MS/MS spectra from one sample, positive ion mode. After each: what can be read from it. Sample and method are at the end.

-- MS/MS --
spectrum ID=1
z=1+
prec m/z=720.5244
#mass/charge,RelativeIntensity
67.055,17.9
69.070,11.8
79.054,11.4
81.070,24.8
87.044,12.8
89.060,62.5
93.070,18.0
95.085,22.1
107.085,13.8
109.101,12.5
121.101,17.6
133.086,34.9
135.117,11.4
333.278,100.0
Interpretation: Candidate ion formulas, none certain: C38H74NO11+, score 0.67. Under C38H74NO11+: assigned ions: 333.278 C22H37O2+, 135.117 C10H15+, 109.101 C8H13+, 107.085 C8H11+, 95.085 C7H11+, 93.070 C7H9+, 87.044 C4H7O2+, 81.070 C6H9+, 79.054 C6H7+, 69.070 C5H9+, 67.055 C5H7+. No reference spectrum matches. Eluted at 7.8 min.

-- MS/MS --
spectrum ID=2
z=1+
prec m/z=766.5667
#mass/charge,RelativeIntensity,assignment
67.054,17.0,C5H7+
69.070,8.3,C5H9+
71.086,7.8,C5H11+
81.070,29.5,C6H9+
87.044,16.5,C4H7O2+
89.060,71.0,C4H9O2+
93.070,8.1,C7H9+
95.085,30.7,C7H11+
109.101,14.3,C8H13+
123.117,7.5,C9H15+
133.086,36.9,
177.112,11.4,C8H17O4+
335.294,100.0,C22H39O2+
336.297,7.9,
Interpretation: Tentative composition C38H81NNaO12+. Another ion of the same compound would help confirm this. Confidence 0.64. Eluted at 8.1 min.

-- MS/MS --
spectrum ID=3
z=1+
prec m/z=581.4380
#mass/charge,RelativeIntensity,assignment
57.070,8.4,C4H9+
59.049,9.0,C3H7O+
64.096,4.4,
73.029,27.9,C3H5O2+
89.060,27.5,
89.994,4.4,
92.860,4.9,
133.086,8.9,
160.911,5.9,
171.979,5.0,
422.675,6.1,
581.440,100.0,C32H62NaO7+ precursor
Interpretation: Tentative composition C32H62NaO7+. Another ion of the same compound would help confirm this. Confidence 0.61. Eluted at 9.2 min.

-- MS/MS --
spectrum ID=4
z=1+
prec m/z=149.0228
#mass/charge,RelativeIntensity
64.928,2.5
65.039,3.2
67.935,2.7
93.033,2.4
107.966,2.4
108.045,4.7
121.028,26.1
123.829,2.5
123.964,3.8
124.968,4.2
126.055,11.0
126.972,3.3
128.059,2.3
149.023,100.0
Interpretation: The ion is C8H5O3+. Eluted at 9.2 min.

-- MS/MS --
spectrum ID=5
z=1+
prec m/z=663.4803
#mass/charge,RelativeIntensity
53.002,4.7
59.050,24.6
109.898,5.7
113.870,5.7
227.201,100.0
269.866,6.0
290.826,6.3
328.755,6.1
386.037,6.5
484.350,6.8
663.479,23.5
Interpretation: By mass alone: 59.050 C3H7O+. Candidate ion formulas, none certain: C39H67O8+, score 0.12. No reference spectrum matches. Eluted at 9.4 min.

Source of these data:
Organism or sample type: Homo sapiens
Mass spectrometer: Q Exactive
Study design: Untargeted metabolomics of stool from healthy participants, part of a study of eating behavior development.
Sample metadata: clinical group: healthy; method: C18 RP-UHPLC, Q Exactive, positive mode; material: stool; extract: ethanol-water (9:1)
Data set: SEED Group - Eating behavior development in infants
